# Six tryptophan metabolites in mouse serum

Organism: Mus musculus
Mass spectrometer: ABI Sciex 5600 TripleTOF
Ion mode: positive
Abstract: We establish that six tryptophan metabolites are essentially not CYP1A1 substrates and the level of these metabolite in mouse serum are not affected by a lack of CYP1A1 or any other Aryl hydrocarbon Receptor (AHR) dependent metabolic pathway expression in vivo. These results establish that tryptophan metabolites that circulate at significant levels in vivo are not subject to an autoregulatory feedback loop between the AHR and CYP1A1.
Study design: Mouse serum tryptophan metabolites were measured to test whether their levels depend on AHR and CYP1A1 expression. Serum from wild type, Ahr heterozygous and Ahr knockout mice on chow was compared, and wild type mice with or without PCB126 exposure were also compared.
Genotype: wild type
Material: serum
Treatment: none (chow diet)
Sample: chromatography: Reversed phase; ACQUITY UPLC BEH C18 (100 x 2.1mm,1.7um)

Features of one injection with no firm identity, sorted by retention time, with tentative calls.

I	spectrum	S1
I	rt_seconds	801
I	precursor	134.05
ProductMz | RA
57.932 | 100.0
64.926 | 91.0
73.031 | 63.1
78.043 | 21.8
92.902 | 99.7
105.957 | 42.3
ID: Reads as inorganic or metal-containing ion. Estimated probability 0.80.

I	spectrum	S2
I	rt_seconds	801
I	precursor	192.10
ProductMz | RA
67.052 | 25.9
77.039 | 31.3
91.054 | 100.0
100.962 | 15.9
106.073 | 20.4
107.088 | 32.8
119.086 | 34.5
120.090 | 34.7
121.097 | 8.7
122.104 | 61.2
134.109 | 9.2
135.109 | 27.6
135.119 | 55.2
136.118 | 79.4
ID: Small ions: 121.097 C4H13N2O2+, 91.054 C7H7+, 77.039 C6H5+.

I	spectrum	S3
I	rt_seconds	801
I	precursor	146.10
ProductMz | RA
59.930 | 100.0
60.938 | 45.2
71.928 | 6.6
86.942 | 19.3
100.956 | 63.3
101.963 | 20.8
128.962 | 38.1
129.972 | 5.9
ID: Reads as inorganic or metal-containing ion. Estimated probability 0.80.

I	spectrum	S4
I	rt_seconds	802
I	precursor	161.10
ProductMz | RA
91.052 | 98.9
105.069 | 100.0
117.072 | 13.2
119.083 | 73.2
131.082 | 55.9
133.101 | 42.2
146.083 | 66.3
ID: Unknown.

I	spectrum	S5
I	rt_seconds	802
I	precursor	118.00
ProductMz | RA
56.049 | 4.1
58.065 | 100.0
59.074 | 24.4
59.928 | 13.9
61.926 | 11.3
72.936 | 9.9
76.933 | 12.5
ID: Reads as inorganic or metal-containing ion. This scan alone may not settle the call. Estimated probability 0.78.

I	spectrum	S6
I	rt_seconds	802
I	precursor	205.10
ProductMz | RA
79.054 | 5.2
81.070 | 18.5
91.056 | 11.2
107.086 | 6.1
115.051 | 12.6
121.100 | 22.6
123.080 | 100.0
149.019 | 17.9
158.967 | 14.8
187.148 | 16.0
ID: Small ions: 81.070 C6H9+, 79.054 C6H7+.

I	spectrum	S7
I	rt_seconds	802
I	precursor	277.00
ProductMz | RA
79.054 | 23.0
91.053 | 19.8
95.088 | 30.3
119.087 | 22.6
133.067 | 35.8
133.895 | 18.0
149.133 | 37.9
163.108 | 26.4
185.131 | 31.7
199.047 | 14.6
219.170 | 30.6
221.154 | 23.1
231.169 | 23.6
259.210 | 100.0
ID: Unassigned.

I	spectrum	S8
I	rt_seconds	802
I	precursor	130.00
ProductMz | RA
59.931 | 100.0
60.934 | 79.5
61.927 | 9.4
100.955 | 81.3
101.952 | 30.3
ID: Reads as inorganic or metal-containing ion. Estimated probability 0.80.
